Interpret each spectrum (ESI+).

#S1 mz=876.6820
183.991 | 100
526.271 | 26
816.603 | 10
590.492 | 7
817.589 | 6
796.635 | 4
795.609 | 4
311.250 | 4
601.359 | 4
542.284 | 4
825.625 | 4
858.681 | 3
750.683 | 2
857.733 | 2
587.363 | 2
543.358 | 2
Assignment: Best ion formula, uncertain: C52H95NO7P+. Class: Glycerophospholipids. A better scan would help confirm this. RT = 23.6 min.
Peak formulas, by exact mass: 816.603: C49H85O7P+•; 796.635: C50H87NO4P+ (C2H8O3 lost); 590.492: C33H69NO5P+; 183.991: C7H5O4P+•

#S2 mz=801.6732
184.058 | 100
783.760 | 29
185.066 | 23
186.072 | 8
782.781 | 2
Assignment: Best ion formula, uncertain: C46H92N2O6P+. The selected precursor is its M+2 isotope peak. RT = 22.7 min

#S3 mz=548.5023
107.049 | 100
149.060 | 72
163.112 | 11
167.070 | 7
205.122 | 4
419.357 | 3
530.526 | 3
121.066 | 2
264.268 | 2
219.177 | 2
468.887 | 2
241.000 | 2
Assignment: Likely Irganox 1076, CCCCCCCCCCCCCCCCCCOC(=O)CCc1cc(C(C)(C)C)c(O)c(C(C)(C)C)c1 or a close isomer (C35H62O3, [M+NH4]+). Class: Fatty Acyls. RT = 23.3 min.
Candidates for C35H62O3 [M+NH4]+, with the chance of each: Irganox 1076, CCCCCCCCCCCCCCCCCCOC(=O)CCc1cc(C(C)(C)C)c(O)c(C(C)(C)C)c1, p=0.81; none of these, p=0.19
Peak formulas, by exact mass: 205.122: C13H17O2+; 167.070: C9H11O3+; 163.112: C11H15O+; 149.060: C9H9O2+; 107.049: C7H7O+

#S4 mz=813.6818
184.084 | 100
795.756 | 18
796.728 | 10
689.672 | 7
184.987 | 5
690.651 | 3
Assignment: Likely formula C47H93N2O6P ([M+H]+, ion C47H94N2O6P+). A better scan would help confirm this. RT = 22.8 min.
Peak formulas, by exact mass: 184.084: C8H12N2O3+•

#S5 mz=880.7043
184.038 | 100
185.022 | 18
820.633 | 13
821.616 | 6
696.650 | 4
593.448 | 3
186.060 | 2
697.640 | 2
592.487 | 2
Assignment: Tentatively the lipid PC O-44:5 (C52H96NO7P, [M+H]+). The selected precursor is its M+2 isotope peak. RT = 23.7 min

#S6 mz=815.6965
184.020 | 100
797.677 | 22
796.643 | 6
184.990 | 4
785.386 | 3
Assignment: Best ion formula, uncertain: C47H96N2O6P+. A better scan would help confirm this. Some main peaks are unassigned, so the spectrum may be mixed. RT = 23.7 min

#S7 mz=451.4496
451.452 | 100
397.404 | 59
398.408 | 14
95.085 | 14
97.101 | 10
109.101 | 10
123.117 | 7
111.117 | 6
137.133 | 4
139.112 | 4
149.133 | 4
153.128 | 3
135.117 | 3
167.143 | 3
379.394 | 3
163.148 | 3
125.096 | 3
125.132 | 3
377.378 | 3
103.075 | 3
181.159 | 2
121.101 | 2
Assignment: Best ion formula, uncertain: C30H59O2+. Another ion of the same compound would help confirm this. RT = 22.9 min.
Peak formulas, by exact mass: 451.452: C30H59O2+ precursor; 397.404: C26H53O2+ (C4H6 lost); 379.394: C26H51O+ (C4H8O lost); 377.378: C26H49O+ (C4H10O lost); 181.159: C12H21O+; 167.143: C11H19O+; 163.148: C12H19+; 153.128: C10H17O+; 149.133: C11H17+; 139.112: C9H15O+; 137.133: C10H17+; 135.117: C10H15+; 125.132: C9H17+; 125.096: C8H13O+; 123.117: C9H15+; 121.101: C9H13+; 111.117: C8H15+; 109.101: C8H13+; 103.075: C5H11O2+; 97.101: C7H13+; 95.085: C7H11+

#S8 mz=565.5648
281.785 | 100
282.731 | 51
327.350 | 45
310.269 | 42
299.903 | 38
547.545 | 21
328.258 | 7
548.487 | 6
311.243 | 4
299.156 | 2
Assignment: The ion is C36H73N2O2+. A better scan would help confirm this. Some main peaks are unassigned, so the spectrum may be mixed. RT = 22.6 min

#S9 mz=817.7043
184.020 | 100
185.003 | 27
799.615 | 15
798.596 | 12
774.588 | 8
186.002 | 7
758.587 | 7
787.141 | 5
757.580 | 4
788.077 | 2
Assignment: Best ion formula, uncertain: C47H96N2O6P+. The selected precursor is its M+2 isotope peak. RT = 23.4 min

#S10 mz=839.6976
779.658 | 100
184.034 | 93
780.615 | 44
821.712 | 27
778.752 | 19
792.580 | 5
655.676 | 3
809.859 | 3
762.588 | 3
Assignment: Best ion formula, uncertain: C49H96N2O6P+. A better scan would help confirm this. RT = 23.2 min

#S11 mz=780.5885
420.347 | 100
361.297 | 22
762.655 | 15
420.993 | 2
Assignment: The ion is C45H83NO7P+. Class: Glycerophospholipids. A better scan would help confirm this. RT = 22.9 min.
Peak formulas, by exact mass: 420.347: C26H46NO3+; 361.297: C23H39NO2+•

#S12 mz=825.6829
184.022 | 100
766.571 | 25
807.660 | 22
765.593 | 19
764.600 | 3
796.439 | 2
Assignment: The ion is C48H94N2O6P+. A better scan would help confirm this. Some main peaks are unassigned, so the spectrum may be mixed. RT = 22.6 min

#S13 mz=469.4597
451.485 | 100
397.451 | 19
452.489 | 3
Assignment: Best ion formula, uncertain: C30H61O3+. A better scan would help confirm this. Some main peaks are unassigned, so the spectrum may be mixed. RT = 23.0 min

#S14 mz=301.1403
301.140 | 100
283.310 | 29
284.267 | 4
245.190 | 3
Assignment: Best ion formula, uncertain: C16H22NaO4+. A better scan would help confirm this. RT = 22.7 min

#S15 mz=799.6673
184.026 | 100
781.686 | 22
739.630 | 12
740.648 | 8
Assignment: The ion is C46H92N2O6P+. A better scan would help confirm this. RT = 22.9 min

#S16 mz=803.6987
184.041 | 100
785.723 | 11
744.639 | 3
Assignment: The ion is C46H96N2O6P+. A better scan would help confirm this. RT = 23.9 min

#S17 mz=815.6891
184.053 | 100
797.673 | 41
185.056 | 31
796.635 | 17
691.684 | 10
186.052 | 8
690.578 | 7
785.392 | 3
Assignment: Best ion formula, uncertain: C47H94N2O6P+. The selected precursor is its M+2 isotope peak. RT = 22.8 min

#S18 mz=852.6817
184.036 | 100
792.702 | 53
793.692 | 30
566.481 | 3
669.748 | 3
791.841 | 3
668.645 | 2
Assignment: Best ion formula, uncertain: C50H95NO7P+. A better scan would help confirm this. RT = 23.9 min.
Peak formulas, by exact mass: 184.036: C4H11NO5P+

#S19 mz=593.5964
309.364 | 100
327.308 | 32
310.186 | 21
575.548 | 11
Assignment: Best ion formula, uncertain: C38H77N2O2+. A better scan would help confirm this. Some main peaks are unassigned, so the spectrum may be mixed. RT = 23.8 min

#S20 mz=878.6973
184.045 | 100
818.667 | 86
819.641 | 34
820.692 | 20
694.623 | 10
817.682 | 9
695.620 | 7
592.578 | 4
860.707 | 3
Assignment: Best ion formula, uncertain: C52H97NO7P+. A better scan would help confirm this. RT = 23.9 min

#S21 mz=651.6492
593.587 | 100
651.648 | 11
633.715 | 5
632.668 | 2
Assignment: Likely inorganic or metal-containing ion. RT = 23.8 min

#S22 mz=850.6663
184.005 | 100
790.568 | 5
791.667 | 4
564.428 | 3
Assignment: Best ion formula, uncertain: C50H93NO7P+. RT = 22.8 min

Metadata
Organism or sample type: Homo sapiens
Study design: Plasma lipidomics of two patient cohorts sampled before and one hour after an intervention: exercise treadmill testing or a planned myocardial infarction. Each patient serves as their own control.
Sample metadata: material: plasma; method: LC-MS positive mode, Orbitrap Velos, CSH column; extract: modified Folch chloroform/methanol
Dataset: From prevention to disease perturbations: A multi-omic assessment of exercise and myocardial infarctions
